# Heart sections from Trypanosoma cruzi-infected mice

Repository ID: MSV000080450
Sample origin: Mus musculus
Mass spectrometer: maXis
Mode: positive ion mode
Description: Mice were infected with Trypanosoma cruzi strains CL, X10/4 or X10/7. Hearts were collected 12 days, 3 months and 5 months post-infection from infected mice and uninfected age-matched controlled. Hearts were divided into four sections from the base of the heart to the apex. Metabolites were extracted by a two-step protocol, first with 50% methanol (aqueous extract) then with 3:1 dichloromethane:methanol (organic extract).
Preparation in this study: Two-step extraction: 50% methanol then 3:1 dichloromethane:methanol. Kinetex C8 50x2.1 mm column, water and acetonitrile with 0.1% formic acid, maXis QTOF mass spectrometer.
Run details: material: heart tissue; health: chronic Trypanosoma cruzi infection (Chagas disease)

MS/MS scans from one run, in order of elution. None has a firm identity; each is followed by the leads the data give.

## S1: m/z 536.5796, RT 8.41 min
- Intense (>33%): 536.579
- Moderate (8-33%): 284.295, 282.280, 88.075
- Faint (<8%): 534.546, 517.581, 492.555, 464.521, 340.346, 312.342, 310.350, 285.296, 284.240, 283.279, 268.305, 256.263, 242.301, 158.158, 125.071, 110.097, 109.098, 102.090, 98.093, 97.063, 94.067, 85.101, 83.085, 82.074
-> Ion C36H74NO+, likely [M+H]+ of C36H73NO; structure open. Class: Fatty Acyls. This scan alone may not settle the call.
Structure candidates for C36H73NO [M+H]+, most likely first: N-octadecyloctadecanamide, CCCCCCCCCCCCCCCCCCNC(=O)CCCCCCCCCCCCCCCCC: 0.46; CCCCCCCCCCCCCCCCCCNC(=O)CCCCCCCCCCCCCCC(C)C (in silico): 0.03; other: 0.51

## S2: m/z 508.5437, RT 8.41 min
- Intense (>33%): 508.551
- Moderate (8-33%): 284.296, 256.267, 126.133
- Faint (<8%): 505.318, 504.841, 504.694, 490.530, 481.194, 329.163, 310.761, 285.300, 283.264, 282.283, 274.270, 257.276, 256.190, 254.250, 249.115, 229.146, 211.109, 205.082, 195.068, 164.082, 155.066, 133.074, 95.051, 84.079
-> Fragment formulas: 284.296 C18H38NO+, 254.250 C16H32NO+. Best ion formula, uncertain: C34H70NO+.

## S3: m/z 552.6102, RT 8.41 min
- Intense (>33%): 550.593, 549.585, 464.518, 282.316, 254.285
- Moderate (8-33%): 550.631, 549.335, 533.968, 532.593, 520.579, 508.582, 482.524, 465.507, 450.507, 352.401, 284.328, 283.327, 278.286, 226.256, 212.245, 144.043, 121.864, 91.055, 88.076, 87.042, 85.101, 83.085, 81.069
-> Best ion formula, uncertain: C37H78NO+. This scan alone may not settle the call.

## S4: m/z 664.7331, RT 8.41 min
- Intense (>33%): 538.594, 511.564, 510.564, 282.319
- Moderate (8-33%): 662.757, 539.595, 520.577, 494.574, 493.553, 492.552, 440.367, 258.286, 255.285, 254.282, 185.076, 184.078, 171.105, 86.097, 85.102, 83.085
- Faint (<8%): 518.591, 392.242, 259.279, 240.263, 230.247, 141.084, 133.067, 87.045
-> Small ions: 87.045 C4H7O2+, 86.097 C5H12N+, 85.102 C6H13+, 83.085 C6H11+.

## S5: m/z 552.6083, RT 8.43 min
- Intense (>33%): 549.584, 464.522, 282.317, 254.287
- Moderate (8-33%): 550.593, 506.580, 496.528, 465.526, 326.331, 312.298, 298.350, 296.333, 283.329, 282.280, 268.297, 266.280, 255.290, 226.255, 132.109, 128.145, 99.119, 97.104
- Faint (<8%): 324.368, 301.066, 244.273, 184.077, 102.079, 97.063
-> Best ion formula, uncertain: C37H78NO+.

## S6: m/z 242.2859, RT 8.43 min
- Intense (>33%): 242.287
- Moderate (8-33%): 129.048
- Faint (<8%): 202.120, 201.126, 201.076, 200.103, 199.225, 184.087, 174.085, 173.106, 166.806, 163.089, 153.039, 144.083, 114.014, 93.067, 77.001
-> The ion is C16H36N+. This scan alone may not settle the call.

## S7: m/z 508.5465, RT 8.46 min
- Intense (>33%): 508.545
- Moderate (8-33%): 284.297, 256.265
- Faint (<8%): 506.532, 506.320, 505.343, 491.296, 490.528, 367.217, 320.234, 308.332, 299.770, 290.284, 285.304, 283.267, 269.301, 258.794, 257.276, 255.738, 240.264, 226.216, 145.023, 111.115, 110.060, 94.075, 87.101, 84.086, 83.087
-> Fragments: 284.297 C18H38NO+, 256.265 C16H34NO+. Best ion formula, uncertain: C34H70NO+.

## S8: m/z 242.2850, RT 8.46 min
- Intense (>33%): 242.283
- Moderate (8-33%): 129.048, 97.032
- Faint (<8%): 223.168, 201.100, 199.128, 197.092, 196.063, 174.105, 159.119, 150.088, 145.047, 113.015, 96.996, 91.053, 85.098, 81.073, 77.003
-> Best ion formula, uncertain: C16H36N+. This scan alone may not settle the call.

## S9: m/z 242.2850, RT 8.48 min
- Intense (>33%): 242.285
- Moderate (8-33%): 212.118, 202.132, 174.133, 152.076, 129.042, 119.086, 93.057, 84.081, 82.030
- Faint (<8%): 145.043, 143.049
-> Best ion formula, uncertain: C16H36N+. This scan alone may not settle the call.

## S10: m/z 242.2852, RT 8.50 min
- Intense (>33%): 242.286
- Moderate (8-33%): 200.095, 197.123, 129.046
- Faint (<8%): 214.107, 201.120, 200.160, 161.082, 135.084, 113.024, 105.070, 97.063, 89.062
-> The ion is C16H36N+. This scan alone may not settle the call.

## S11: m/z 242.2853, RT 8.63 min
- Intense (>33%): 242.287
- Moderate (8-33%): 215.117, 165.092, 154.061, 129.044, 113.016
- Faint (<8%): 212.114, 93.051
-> Best ion formula, uncertain: C16H36N+.

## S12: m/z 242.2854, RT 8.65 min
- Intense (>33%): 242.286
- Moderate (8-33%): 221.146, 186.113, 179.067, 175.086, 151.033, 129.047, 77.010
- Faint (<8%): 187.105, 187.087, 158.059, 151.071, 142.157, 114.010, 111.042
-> The ion is C16H36N+. This scan alone may not settle the call.

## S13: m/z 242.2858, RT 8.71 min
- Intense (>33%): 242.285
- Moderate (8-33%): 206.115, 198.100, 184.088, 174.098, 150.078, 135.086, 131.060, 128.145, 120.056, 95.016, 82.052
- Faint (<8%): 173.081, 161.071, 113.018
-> The ion is C16H36N+. This scan alone may not settle the call. Some main peaks are unassigned, so the spectrum may be mixed.

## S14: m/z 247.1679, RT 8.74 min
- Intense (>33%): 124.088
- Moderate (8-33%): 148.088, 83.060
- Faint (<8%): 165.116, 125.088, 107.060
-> Best ion formula, uncertain: C12H19N6+.

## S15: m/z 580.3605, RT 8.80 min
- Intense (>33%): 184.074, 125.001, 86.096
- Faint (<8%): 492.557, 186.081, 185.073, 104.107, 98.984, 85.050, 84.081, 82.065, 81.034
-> Ion C28H55NO9P+, likely [M+H]+ of C28H54NO9P; structure open. Class: Glycerophospholipids.

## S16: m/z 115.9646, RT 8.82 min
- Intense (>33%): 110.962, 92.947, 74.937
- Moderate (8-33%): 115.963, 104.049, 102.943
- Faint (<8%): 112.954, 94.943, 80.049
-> Likely inorganic or metal-containing ion.

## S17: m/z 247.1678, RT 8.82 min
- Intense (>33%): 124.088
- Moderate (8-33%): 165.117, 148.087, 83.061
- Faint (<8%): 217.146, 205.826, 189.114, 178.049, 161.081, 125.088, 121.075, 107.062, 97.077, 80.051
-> Fragment formulas: 148.087 C8H10N3+, 124.088 C6H10N3+, 83.061 C4H7N2+. Best ion formula, uncertain: C12H19N6+.

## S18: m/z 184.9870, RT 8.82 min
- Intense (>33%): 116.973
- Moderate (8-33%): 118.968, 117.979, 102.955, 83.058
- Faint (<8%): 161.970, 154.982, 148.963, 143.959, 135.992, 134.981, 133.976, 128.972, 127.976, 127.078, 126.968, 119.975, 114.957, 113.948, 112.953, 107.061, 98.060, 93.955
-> Likely inorganic or metal-containing ion.

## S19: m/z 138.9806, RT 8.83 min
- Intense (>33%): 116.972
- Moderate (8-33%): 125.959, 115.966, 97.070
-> Likely inorganic or metal-containing ion. This scan alone may not settle the call.
